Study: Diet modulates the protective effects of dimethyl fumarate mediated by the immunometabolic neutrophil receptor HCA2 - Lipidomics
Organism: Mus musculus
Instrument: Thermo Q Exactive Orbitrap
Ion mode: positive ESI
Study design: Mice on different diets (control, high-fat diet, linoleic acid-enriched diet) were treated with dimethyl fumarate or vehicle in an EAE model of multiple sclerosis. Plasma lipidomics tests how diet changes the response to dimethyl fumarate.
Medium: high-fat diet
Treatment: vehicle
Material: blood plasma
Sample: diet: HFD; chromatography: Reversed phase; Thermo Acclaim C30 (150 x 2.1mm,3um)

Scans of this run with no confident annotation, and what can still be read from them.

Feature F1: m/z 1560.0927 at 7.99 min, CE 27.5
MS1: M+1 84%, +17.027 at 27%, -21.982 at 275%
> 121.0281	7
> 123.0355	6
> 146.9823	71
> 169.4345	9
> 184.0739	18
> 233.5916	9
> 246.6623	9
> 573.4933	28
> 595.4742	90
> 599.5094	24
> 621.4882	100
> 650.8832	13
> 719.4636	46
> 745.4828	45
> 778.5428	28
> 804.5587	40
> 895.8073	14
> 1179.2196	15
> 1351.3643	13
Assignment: Ion formula probably C88H157N2O16P2+. Another ion of the same compound would help confirm this. Much of the strong signal is not assigned to this ion.

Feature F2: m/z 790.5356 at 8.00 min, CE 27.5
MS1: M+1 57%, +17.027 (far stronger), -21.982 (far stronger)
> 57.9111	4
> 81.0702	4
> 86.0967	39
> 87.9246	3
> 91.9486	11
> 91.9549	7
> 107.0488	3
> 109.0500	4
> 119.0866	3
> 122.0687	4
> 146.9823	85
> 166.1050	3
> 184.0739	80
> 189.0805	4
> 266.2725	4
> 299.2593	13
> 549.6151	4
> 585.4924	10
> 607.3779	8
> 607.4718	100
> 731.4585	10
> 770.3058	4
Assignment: Ion C43H78NNaO8P+, likely [M+Na]+ of C43H78NO8P; structure open. Class: Glycerophospholipids.
Peak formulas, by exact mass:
81.0702 C6H9+
86.0967 C5H12N+
146.9823 C2H5NaO4P+
299.2593 C18H35O3+

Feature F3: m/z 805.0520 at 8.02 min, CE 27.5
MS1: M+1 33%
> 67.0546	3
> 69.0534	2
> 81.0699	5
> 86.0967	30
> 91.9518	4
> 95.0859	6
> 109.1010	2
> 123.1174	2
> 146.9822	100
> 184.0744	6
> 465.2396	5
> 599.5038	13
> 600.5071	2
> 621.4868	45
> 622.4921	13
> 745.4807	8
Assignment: Small ions: 95.0859 C7H11+, 86.0967 C5H12N+. Formula: undetermined. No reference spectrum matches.

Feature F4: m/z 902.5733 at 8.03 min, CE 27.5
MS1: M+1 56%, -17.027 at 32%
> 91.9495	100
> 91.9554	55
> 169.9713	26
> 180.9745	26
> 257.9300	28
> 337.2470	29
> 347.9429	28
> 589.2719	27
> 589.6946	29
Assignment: Ion formula probably C47H85NO13P+. Another ion of the same compound would help confirm this. Much of the strong signal is not assigned to this ion.

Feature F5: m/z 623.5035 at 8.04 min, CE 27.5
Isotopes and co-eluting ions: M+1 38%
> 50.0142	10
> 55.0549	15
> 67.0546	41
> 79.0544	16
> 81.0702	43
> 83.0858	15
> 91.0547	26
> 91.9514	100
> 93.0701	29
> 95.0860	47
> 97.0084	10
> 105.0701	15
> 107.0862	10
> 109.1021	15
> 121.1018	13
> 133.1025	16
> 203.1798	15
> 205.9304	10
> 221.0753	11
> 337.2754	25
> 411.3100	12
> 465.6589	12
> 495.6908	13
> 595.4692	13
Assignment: Composition C41H67O4+; not identified further. This scan alone may not settle the call.
Peak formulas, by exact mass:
50.0142 C4H2+•
55.0549 C4H7+
67.0546 C5H7+
79.0544 C6H7+
81.0702 C6H9+
83.0858 C6H11+
91.0547 C7H7+
93.0701 C7H9+
95.0860 C7H11+
105.0701 C8H9+
107.0862 C8H11+
109.1021 C8H13+
121.1018 C9H13+
133.1025 C10H13+
203.1798 C15H23+
337.2754 C21H37O3+

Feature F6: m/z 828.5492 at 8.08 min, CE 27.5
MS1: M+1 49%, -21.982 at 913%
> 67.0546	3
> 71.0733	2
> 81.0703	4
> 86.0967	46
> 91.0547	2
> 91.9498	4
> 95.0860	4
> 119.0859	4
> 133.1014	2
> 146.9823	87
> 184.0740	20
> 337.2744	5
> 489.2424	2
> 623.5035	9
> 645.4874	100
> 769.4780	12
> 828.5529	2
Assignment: Ion C46H80NNaO8P+, likely [M+Na]+ of C46H80NO8P; structure open.
Peak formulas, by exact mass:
86.0967 C5H12N+
95.0860 C7H11+
146.9823 C2H5NaO4P+
769.4780 C43H71NaO8P+ (loss of C3H9N)
828.5529 C46H80NNaO8P+ precursor

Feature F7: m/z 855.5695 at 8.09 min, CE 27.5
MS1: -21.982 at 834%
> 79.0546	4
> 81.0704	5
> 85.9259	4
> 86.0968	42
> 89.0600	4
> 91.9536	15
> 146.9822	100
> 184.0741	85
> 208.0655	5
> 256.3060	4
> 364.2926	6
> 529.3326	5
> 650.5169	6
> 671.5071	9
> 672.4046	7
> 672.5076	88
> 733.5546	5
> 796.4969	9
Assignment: Likely the lipid PC 40:7 (C48H82NO8P, [M+Na]+). The selected precursor is its M+1 isotope peak.

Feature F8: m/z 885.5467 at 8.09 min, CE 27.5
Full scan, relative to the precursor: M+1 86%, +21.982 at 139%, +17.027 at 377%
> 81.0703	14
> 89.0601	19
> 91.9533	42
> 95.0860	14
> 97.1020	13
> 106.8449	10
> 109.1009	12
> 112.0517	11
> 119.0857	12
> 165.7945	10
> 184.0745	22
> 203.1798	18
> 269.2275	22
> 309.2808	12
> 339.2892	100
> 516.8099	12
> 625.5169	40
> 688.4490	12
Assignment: Ion formula probably C47H82O13P+.
Peak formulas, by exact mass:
81.0703 C6H9+
95.0860 C7H11+
97.1020 C7H13+
109.1009 C8H13+
119.0857 C9H11+
184.0745 C9H12O4+•
203.1798 C15H23+
269.2275 C20H29+
309.2808 C20H37O2+
339.2892 C21H39O3+
688.4490 C40H65O7P+•

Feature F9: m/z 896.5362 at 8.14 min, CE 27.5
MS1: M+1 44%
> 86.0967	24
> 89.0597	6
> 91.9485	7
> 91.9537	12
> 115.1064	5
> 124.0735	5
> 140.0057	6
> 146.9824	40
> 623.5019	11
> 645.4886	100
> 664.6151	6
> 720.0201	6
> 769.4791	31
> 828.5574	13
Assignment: Small ions: 89.0597 C4H9O2+, 86.0967 C5H12N+. Commonly read as 86.0967 (leucine or isoleucine immonium), though other structures fit. Formula: undetermined. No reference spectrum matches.

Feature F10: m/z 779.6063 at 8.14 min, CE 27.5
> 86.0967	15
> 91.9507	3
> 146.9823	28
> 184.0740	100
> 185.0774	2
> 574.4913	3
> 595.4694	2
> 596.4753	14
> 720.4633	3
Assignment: Tentatively the lipid SM 40:5;O2 (C45H83N2O6P, [M+H]+). The spectrum may be mixed.
Peak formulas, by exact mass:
86.0967 C5H12N+
184.0740 C5H15NO4P+

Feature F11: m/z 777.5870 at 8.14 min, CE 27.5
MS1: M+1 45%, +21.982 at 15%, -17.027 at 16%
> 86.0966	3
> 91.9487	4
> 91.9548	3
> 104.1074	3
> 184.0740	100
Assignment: Tentatively the lipid PC 34:1;O (C42H82NO9P, [M+H]+). The selected precursor is its M+1 isotope peak.

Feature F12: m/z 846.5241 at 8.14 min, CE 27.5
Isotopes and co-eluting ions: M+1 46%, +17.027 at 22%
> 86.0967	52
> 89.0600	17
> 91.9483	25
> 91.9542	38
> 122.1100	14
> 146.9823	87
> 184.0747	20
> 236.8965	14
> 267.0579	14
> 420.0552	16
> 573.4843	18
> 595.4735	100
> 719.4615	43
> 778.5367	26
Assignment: Small ions: 89.0600 C4H9O2+, 86.0967 C5H12N+. Commonly read as 89.0600 (polyethylene glycol unit), though other structures fit. Formula: undetermined. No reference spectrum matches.

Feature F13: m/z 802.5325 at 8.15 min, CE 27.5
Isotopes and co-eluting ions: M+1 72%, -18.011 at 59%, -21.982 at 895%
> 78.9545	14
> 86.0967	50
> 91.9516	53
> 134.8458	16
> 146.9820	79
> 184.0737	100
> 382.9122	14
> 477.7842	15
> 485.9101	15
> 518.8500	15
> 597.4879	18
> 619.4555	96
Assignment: Ion formula probably C44H78NNaO8P+. This scan alone may not settle the call.
Peak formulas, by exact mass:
86.0967 C5H12N+
146.9820 C2H5NaO4P+

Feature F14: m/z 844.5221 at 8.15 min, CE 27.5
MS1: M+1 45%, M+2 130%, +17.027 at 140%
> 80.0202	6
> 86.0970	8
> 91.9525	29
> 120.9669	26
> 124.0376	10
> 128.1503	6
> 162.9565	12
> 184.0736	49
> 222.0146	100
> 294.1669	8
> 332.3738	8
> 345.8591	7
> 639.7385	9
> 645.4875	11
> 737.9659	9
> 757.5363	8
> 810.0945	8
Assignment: Ion formula probably C46H80KNO8P+. Another ion of the same compound would help confirm this.

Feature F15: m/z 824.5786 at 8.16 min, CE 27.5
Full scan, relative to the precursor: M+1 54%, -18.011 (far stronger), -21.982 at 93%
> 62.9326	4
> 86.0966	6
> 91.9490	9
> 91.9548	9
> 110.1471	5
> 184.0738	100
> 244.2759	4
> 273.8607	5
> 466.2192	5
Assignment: Ion C46H83NO9P+, likely [M+H]+ of C46H82NO9P; structure open. This scan alone may not settle the call.
Peak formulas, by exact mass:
86.0966 C5H12N+
184.0738 C5H15NO4P+
466.2192 C20H37NO9P+
